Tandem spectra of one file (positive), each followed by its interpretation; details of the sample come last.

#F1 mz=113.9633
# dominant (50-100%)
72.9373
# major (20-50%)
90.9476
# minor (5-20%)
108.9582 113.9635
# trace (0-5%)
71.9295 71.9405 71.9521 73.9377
Reads as iron adduct ion (FeC2H4NO+). It comes off at 4.7 min.

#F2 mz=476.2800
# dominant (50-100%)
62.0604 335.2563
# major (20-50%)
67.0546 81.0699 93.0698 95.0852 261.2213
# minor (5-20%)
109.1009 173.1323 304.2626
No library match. No confident formula. Fragments with one fitting formula: 173.1323 C13H17+, 109.1009 C8H13+, 95.0852 C7H11+, 93.0698 C7H9+, 81.0699 C6H9+, 67.0546 C5H7+, 62.0604 C2H8NO+. It comes off at 4.7 min.

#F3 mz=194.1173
# dominant (50-100%)
135.0439 [C8H7O2+ (loss of C3H9N)] 194.1172 [precursor]
# minor (5-20%)
58.0655 [C3H8N+]
# trace (0-5%)
71.9520 84.9597 93.0694 107.0491 [C7H7O+ (loss of C4H9NO)] 135.1163 136.0477 175.1477
[M]+ of C11H16NO2; best candidate, uncertain: (4-carboxyphenyl)methyl-trimethylazanium, C[N+](C)(C)Cc1ccc(C(=O)O)cc1. It comes off at 4.7 min.
Ranked candidates for C11H16NO2 [M]+: (4-carboxyphenyl)methyl-trimethylazanium, C[N+](C)(C)Cc1ccc(C(=O)O)cc1 (0.58); (3-carboxyphenyl)methyl-trimethylazanium, C[N+](C)(C)Cc1cccc(C(=O)O)c1 (0.06); none of these (0.36)

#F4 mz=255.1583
# dominant (50-100%)
195.1377 [C12H19O2+ (loss of C2H4O2)]
# minor (5-20%)
57.0703 [C4H9+] 109.1010 [C8H13+] 137.0959 [C9H13O+] 139.0752 [C8H11O2+] 149.1327 [C11H17+] 151.1481 [C11H19+] 204.9327 232.9278 255.1584 [precursor]
Ion C14H23O4+, likely [M+H]+ of C14H22O4; structure open. It comes off at 4.8 min.

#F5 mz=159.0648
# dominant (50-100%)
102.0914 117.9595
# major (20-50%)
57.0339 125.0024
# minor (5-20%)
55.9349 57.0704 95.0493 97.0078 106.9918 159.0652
Tentative composition C7H11O4+. A better scan would help confirm this. It comes off at 4.8 min.

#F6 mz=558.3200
# dominant (50-100%)
104.1069 [C5H14NO+]
# major (20-50%)
499.2411
# minor (5-20%)
86.0964 [C5H12N+] 146.9816 184.0731 [C5H15NO4P+] 375.2488
# trace (0-5%)
81.0701 109.1014 117.0695 558.3167 [precursor]
A weak lead: PC 20:4, C28H48NO8P, [M+H]+. Another ion of the same compound would help confirm this. It comes off at 4.8 min.

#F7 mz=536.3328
# dominant (50-100%)
104.1068 [C5H14NO+] 184.0730 [C5H15NO4P+]
# major (20-50%)
86.0965 [C5H12N+]
# minor (5-20%)
124.9997 [C2H6O4P+] 518.3220 [C26H49NO7P+ (loss of H2O)]
# trace (0-5%)
60.0811 105.1108 400.9474 495.1729 536.3307 [precursor]
A weak lead: LPC 18:2;O, C26H50NO8P, [M+H]+. It comes off at 4.8 min.

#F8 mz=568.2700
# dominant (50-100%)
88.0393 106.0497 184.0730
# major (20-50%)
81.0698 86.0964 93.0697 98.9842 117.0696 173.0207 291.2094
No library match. No confident formula. Fragments with one fitting formula: 117.0696 C9H9+, 106.0497 C3H8NO3+, 93.0697 C7H9+, 88.0393 C3H6NO2+, 86.0964 C5H12N+, 81.0698 C6H9+. It comes off at 4.9 min.

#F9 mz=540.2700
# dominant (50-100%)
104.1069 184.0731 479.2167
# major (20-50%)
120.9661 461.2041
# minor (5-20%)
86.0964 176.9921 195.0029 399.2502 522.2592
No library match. Candidate ion formulas, none certain: C25H44NNaO8P+, score 0.17. Precursor loses H2O to 522.2592. Fragments with one fitting formula: 104.1069 C5H14NO+, 86.0964 C5H12N+. It comes off at 4.9 min.

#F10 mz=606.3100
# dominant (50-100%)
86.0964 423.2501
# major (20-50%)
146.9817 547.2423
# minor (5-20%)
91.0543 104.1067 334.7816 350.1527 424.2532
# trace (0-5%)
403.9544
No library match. No confident formula. Fragments with one fitting formula: 104.1067 C5H14NO+, 91.0543 C7H7+, 86.0964 C5H12N+. It comes off at 4.9 min.

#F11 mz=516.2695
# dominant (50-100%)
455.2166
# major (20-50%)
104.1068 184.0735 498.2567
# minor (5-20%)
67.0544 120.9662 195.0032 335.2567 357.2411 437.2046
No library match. No confident formula. Fragments with one fitting formula: 104.1068 C5H14NO+, 67.0544 C5H7+. It comes off at 4.9 min.

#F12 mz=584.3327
# dominant (50-100%)
184.0731 [C5H15NO4P+]
# major (20-50%)
104.1069 [C5H14NO+]
# minor (5-20%)
86.0964 [C5H12N+] 124.9998 [C2H6O4P+]
# trace (0-5%)
60.0811 146.9816 185.0761 297.1221 400.2553 401.2651 [C18H42O7P+]
A weak lead: LPC 22:6;O, C30H50NO8P, [M+H]+. It comes off at 5.0 min.

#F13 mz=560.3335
# dominant (50-100%)
104.1069 [C5H14NO+] 184.0731 [C5H15NO4P+]
# major (20-50%)
86.0964 [C5H12N+]
# minor (5-20%)
60.0812 [C3H10N+] 124.9996 [C2H6O4P+] 542.3234 [C28H49NO7P+ (loss of H2O)]
# trace (0-5%)
105.1101 146.9814 185.0763 524.3121
Ion C28H51NO8P+, likely [M+H]+ of C28H50NO8P; structure open. It comes off at 5.1 min.

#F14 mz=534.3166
# dominant (50-100%)
104.1069 [C5H14NO+] 184.0731 [C5H15NO4P+]
# major (20-50%)
86.0964 [C5H12N+]
# minor (5-20%)
475.2430 [C23H40O8P+ (loss of C3H9N)] 534.3149 [precursor]
# trace (0-5%)
60.0812 [C3H10N+] 125.0000 146.9814 257.9420 476.9701
Likely the lipid PC 18:2 (C26H48NO8P, [M+H]+). It comes off at 5.1 min.

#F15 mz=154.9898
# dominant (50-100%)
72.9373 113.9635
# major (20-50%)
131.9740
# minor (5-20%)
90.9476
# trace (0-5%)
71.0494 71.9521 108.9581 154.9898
Likely inorganic or metal-containing ion. It comes off at 5.1 min.

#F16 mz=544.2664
# dominant (50-100%)
184.0731 [C5H15NO4P+]
# major (20-50%)
88.0393 [C3H6NO2+] 104.1069 [C5H14NO+]
# minor (5-20%)
86.0964 [C5H12N+] 98.9840 [H4O4P+] 106.0497 [C3H8NO3+] 131.0849 [C10H11+] 185.0769 267.2102 [C20H27+] 285.2205 [C20H29O+]
A weak lead: LPS 20:5, C26H42NO9P, [M+H]+. A better scan would help confirm this. It comes off at 5.1 min.

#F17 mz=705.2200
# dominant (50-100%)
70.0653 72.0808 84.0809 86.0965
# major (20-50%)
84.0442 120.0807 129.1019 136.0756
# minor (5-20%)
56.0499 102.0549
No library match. No confident formula. Fragments with one fitting formula: 136.0756 C8H10NO+, 129.1019 C6H13N2O+, 120.0807 C8H10N+, 102.0549 C4H8NO2+, 86.0965 C5H12N+, 84.0809 C5H10N+, 84.0442 C4H6NO+, 72.0808 C4H10N+, 70.0653 C4H8N+, 56.0499 C3H6N+. It comes off at 5.1 min.

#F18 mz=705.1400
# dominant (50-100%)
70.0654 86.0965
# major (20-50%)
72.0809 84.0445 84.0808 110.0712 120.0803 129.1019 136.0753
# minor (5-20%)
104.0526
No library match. No confident formula. Fragments with one fitting formula: 136.0753 C8H10NO+, 129.1019 C6H13N2O+, 120.0803 C8H10N+, 110.0712 C5H8N3+, 86.0965 C5H12N+, 84.0808 C5H10N+, 84.0445 C4H6NO+, 72.0809 C4H10N+, 70.0654 C4H8N+. It comes off at 5.1 min.

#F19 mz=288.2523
# dominant (50-100%)
116.0705 [C5H10NO2+] 288.2527 [precursor]
# major (20-50%)
90.9766 102.0551 [C4H8NO2+]
# minor (5-20%)
220.9346
# trace (0-5%)
66.0164 71.0855 254.1890 270.2423 [C16H32NO2+ (loss of H2O)]
[M+H]+ of C16H33NO3; probably 2-(dodecylamino)-3-hydroxybutanoic acid, CCCCCCCCCCCCNC(C(=O)O)C(C)O or a near isomer. Class: Carboxylic acids and derivatives. It comes off at 5.2 min.
Ranked candidates for C16H33NO3 [M+H]+: 2-(dodecylamino)-3-hydroxybutanoic acid, CCCCCCCCCCCCNC(C(=O)O)C(C)O (0.35); 3-[2-hydroxydodecyl(methyl)amino]propanoic acid, CCCCCCCCCCC(O)CN(C)CCC(=O)O (0.06); none of these (0.59)

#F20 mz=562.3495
# dominant (50-100%)
104.1069 [C5H14NO+] 184.0731 [C5H15NO4P+]
# minor (5-20%)
86.0964 [C5H12N+] 124.9995 [C2H6O4P+] 544.3341
# trace (0-5%)
60.0811 105.1104 167.9800 185.0766 192.9877
Likely the lipid PC 20:2 (C28H52NO8P, [M+H]+). It comes off at 5.2 min.

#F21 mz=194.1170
# dominant (50-100%)
135.0438 [C8H7O2+ (loss of C3H9N)] 194.1172 [precursor]
# minor (5-20%)
58.0656 [C3H8N+]
# trace (0-5%)
58.9609 71.9520 99.9869 107.0488 [C7H7O+ (loss of C4H9NO)] 111.9681 112.9779 148.9768
[M]+ of C11H16NO2; best candidate, uncertain: (4-carboxyphenyl)methyl-trimethylazanium, C[N+](C)(C)Cc1ccc(C(=O)O)cc1. It comes off at 5.2 min.
Ranked candidates for C11H16NO2 [M]+: (4-carboxyphenyl)methyl-trimethylazanium, C[N+](C)(C)Cc1ccc(C(=O)O)cc1 (0.58); (3-carboxyphenyl)methyl-trimethylazanium, C[N+](C)(C)Cc1cccc(C(=O)O)c1 (0.06); none of these (0.36)

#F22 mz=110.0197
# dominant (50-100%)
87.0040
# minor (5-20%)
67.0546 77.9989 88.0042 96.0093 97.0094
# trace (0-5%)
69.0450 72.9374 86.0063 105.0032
Reads as magnesium adduct ion (MgC2H4N3O+). A better scan would help confirm this. It comes off at 5.3 min.

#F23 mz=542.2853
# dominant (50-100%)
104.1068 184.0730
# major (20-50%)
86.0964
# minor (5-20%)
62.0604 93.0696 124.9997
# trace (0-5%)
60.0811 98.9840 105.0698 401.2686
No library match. Candidate ion formulas, none certain: C29H40N3O7+, score 0.23. Fragments with one fitting formula: 104.1068 C5H14NO+, 93.0696 C7H9+, 86.0964 C5H12N+, 62.0604 C2H8NO+. It comes off at 5.3 min.

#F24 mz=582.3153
# dominant (50-100%)
104.1068 [C5H14NO+]
# major (20-50%)
523.2425 [C25H41NaO8P+ (loss of C3H9N)]
# minor (5-20%)
86.0964 [C5H12N+] 146.9816 [C2H5NaO4P+] 184.0732 399.2498
# trace (0-5%)
60.0811 105.1102 524.2468 582.3174 [precursor]
A weak lead: PC 20:3, C28H50NO8P, [M+Na]+. It comes off at 5.3 min.

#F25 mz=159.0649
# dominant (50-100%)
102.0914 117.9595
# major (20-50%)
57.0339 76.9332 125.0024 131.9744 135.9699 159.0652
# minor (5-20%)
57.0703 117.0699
Tentative composition C7H11O4+. A better scan would help confirm this. It comes off at 5.3 min.

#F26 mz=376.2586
# dominant (50-100%)
376.2590 [precursor]
# minor (5-20%)
57.0703 [C4H9+ from *C(C)(C)C] 292.2010 [C16H26N3O2+ from *Nc1cc(NC(=O)C(C)(C)C)cc(NC(=O)C(C)(C)C)c1] 293.1846 [C16H25N2O3+ (loss of C5H9N)] 302.1858 [C17H24N3O2+ (loss of C4H10O)]
# trace (0-5%)
209.1276 [C11H17N2O2+] 218.1281 [C12H16N3O+] 275.1757 [C16H23N2O2+ from *c1cc(NC(=O)C(C)(C)C)cc(NC(=O)C(C)(C)C)c1] 303.1869 358.2484 [C21H32N3O2+ (loss of H2O)]
Likely CC(C)(C)C(=O)Nc1cc(NC(=O)C(C)(C)C)cc(NC(=O)C(C)(C)C)c1 (C21H33N3O3, [M+H]+). It comes off at 5.4 min.
Ranked candidates for C21H33N3O3 [M+H]+: CC(C)(C)C(=O)Nc1cc(NC(=O)C(C)(C)C)cc(NC(=O)C(C)(C)C)c1 (0.76); none of these (0.24)

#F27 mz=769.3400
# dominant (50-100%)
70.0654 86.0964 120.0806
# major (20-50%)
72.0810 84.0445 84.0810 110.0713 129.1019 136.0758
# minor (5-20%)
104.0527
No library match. No confident formula. Fragments with one fitting formula: 136.0758 C8H10NO+, 129.1019 C6H13N2O+, 120.0806 C8H10N+, 110.0713 C5H8N3+, 86.0964 C5H12N+, 84.0810 C5H10N+, 84.0445 C4H6NO+, 72.0810 C4H10N+, 70.0654 C4H8N+. It comes off at 5.4 min.

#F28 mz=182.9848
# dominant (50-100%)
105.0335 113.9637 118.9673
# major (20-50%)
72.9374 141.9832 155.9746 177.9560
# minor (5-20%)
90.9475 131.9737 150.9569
Likely inorganic or metal-containing ion. It comes off at 5.4 min.

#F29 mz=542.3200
# dominant (50-100%)
104.1069 [C5H14NO+] 184.0730 [C5H15NO4P+]
# major (20-50%)
86.0965 [C5H12N+]
# minor (5-20%)
542.3226 [precursor]
# trace (0-5%)
60.0812 105.1038 124.9998 165.0779 413.8168 454.9918
Likely the lipid LPC 20:5 (C28H48NO7P, [M+H]+). It comes off at 5.4 min.

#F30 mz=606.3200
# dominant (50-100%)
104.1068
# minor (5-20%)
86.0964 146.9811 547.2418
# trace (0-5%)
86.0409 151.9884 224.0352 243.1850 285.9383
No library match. No confident formula. Fragments with one fitting formula: 104.1068 C5H14NO+, 86.0964 C5H12N+. It comes off at 5.4 min.

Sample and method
Organism: Mus musculus
MS platform: Q Exactive
Preparation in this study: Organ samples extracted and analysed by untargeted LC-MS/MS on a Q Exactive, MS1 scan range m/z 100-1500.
Material: liver
Sex: female
Title: ABX 3D Mouse Plates 22-28
Keywords: 3DMouse
